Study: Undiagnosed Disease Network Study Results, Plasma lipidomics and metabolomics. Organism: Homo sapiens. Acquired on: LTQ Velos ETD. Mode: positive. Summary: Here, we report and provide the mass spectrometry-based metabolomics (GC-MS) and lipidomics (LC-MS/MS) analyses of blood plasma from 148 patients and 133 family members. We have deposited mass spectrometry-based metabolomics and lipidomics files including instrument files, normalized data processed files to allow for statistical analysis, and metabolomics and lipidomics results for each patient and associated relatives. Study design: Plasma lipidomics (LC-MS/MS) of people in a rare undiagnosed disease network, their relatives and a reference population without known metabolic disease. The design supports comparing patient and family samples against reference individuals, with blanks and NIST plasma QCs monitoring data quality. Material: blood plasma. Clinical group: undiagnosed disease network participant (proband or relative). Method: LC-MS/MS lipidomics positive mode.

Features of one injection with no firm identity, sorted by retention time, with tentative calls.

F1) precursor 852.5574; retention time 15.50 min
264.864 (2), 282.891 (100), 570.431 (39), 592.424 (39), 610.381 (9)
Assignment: Ion formula probably C43H83NO13P+. Another ion of the same compound would help confirm this. Much of the strong signal is not assigned to this ion.

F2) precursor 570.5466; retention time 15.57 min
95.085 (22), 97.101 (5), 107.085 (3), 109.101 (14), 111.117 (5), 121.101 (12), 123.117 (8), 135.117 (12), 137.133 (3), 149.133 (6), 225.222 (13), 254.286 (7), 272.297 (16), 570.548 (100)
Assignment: Low-mass fragments fit 149.133 C11H17+, 137.133 C10H17+, 135.117 C10H15+, 123.117 C9H15+, 121.101 C9H13+, 111.117 C8H15+, 109.101 C8H13+, 107.085 C8H11+, 97.101 C7H13+, 95.085 C7H11+.

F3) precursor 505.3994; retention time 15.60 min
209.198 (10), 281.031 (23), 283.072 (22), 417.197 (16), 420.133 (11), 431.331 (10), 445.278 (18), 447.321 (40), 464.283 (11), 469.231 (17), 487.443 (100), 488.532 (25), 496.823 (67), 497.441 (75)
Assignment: Ion formula probably C30H53N2O4+. A better scan would help confirm this. Much of the strong signal is not assigned to this ion.

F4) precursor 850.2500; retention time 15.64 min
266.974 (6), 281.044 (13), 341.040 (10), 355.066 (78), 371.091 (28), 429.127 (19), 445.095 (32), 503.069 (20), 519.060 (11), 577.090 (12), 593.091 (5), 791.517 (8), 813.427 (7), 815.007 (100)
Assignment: Reads as siloxane background ion. A better scan would help confirm this.

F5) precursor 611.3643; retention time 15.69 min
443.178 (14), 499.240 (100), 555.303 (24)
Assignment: Ion formula probably C40H52O3P+. Class: Benzene and substituted derivatives.
Ranked candidates for C40H51O3P [M+H]+: CC(C)(C)c1ccc(OP(Oc2ccc(-c3ccccc3)cc2)Oc2ccc(C(C)(C)C)cc2C(C)(C)C)c(C(C)(C)C)c1 (in silico): 0.10; not listed: 0.90
Peak formulas, by exact mass: 443.178 = C28H28O3P+; 499.240 = C32H36O3P+; 555.303 = C36H44O3P+ (loss of C4H8)

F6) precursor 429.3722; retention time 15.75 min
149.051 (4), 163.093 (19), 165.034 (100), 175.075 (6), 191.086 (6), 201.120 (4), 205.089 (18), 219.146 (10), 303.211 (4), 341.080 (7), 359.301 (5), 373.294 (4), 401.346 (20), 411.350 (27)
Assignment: Ion formula C29H49O2+; adduct and structure open. A better scan would help confirm this.

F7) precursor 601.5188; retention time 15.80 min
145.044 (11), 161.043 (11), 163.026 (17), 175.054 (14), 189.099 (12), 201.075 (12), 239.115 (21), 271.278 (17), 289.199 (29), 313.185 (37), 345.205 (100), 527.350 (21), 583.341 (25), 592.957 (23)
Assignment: Ion formula C39H69O4+; adduct and structure open. A better scan would help confirm this. Much of the strong signal is not assigned to this ion.

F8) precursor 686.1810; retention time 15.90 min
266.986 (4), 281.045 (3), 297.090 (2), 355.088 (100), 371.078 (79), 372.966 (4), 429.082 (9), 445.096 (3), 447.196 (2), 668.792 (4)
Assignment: Reads as siloxane background ion. A better scan would help confirm this.

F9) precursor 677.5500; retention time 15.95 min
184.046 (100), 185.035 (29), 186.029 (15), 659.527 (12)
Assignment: Ion formula probably C37H76N2O6P+. What was isolated is the M+2 isotope of that ion.

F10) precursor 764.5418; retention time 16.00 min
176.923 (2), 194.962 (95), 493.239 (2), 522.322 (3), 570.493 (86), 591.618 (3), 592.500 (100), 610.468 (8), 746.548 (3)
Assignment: Ion formula probably C40H79NO10P+.
Peak formulas, by exact mass: 592.500 = C37H69O3P+•; 610.468 = C35H64NO7+

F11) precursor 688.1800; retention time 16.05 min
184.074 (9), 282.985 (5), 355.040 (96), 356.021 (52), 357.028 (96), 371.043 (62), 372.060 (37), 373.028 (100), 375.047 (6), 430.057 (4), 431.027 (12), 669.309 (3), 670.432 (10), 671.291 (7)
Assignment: Reads as siloxane background ion. A better scan would help confirm this.

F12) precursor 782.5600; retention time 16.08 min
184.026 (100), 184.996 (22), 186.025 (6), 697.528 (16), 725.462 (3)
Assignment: Ion formula probably C44H79NO8P+. What was isolated is the M+2 isotope of that ion.

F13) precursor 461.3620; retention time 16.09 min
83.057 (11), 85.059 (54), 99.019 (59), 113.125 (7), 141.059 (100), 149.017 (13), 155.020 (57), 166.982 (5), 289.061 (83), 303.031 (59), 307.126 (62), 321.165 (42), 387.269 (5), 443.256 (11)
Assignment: Ion formula probably C29H49O4+. A better scan would help confirm this. Much of the strong signal is not assigned to this ion.

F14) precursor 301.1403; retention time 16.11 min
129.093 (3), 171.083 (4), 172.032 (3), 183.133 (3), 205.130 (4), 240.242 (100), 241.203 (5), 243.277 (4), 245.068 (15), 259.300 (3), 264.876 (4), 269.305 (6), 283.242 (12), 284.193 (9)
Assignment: Ion formula C16H22NaO4+; adduct and structure open. Another ion of the same compound would help confirm this.

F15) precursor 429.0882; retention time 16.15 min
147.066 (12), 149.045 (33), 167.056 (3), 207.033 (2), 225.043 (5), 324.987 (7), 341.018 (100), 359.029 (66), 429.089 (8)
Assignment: Reads as siloxane background ion.

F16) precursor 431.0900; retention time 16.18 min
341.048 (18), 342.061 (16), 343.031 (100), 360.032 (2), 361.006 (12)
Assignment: Reads as inorganic or metal-containing ion. A better scan would help confirm this.

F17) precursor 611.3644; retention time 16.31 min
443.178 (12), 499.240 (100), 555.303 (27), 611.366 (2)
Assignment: Ion formula probably C40H52O3P+. Class: Benzene and substituted derivatives.
Ranked candidates for C40H51O3P [M+H]+: CC(C)(C)c1ccc(OP(Oc2ccc(-c3ccccc3)cc2)Oc2ccc(C(C)(C)C)cc2C(C)(C)C)c(C(C)(C)C)c1 (in silico): 0.10; not listed: 0.90
Peak formulas, by exact mass: 443.178 = C28H28O3P+; 499.240 = C32H36O3P+; 555.303 = C36H44O3P+ (loss of C4H8); 611.366 = C40H52O3P+ precursor

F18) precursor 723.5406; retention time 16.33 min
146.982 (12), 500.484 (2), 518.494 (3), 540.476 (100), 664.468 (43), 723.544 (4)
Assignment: A weak lead: SM 34:2;O2, C39H77N2O6P, [M+Na]+.
Peak formulas, by exact mass: 146.982 = C2H5NaO4P+; 664.468 = C36H68NNaO6P+ (loss of C3H9N); 723.544 = C39H77N2NaO6P+ precursor

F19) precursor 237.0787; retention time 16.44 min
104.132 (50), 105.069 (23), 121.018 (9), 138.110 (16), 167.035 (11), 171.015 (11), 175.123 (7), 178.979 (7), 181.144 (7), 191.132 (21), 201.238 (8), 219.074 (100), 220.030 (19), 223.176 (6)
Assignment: Ion formula probably C12H14ClN2O+. Much of the strong signal is not assigned to this ion.

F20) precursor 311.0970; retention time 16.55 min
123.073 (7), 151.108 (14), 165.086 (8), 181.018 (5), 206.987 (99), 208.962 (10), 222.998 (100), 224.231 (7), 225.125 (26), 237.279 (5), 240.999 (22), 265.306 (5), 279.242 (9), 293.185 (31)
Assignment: Reads as siloxane background ion. A better scan would help confirm this.

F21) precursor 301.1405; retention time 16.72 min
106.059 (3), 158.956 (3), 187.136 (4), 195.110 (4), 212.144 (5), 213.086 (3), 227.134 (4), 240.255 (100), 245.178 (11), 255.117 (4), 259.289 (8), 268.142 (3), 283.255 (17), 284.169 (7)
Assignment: Ion formula probably C16H22NaO4+. A better scan would help confirm this.

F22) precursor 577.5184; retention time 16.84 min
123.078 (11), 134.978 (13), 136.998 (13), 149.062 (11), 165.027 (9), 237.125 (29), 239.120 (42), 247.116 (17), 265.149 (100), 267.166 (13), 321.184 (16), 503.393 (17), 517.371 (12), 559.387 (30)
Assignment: Ion formula probably C37H69O4+. A better scan would help confirm this. Much of the strong signal is not assigned to this ion.

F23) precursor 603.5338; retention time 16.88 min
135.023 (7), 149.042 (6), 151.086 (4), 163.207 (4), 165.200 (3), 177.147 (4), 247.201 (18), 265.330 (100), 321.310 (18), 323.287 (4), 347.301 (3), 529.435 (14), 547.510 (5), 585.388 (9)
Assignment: Ion formula probably C39H71O4+. Much of the strong signal is not assigned to this ion.

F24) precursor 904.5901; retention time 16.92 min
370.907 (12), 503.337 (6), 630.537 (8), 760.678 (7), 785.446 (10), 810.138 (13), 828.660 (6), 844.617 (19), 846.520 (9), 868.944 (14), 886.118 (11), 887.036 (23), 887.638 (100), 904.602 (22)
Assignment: Ion formula probably C47H87NO13P+. Much of the strong signal is not assigned to this ion.

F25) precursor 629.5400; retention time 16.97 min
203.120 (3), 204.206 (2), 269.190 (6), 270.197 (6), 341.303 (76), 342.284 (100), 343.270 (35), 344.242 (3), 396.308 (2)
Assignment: Ion formula probably C41H71O4+. What was isolated is the M+2 isotope of that ion.

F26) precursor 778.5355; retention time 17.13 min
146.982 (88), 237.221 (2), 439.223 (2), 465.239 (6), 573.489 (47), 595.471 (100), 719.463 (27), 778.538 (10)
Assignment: Ion formula probably C42H78NNaO8P+.
Peak formulas, by exact mass: 146.982 = C2H5NaO4P+; 465.239 = C23H39NaO6P+; 573.489 = C37H65O4+; 719.463 = C39H69NaO8P+ (loss of C3H9N); 778.538 = C42H78NNaO8P+ precursor

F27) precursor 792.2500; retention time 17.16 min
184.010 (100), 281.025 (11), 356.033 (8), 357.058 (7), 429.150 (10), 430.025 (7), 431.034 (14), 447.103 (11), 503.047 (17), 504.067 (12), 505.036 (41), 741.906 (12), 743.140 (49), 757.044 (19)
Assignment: Reads as siloxane background ion. A better scan would help confirm this.

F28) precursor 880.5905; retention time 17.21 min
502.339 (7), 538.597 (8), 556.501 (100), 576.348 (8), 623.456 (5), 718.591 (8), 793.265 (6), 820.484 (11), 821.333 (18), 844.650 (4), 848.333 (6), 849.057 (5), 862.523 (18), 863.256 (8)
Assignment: Ion formula probably C45H87NO13P+.

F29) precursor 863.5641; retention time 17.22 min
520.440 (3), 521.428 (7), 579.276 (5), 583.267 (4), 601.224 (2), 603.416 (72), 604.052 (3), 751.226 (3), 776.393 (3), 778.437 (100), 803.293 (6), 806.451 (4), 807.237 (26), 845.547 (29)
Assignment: Ion formula probably C45H84O13P+. A better scan would help confirm this. Much of the strong signal is not assigned to this ion.
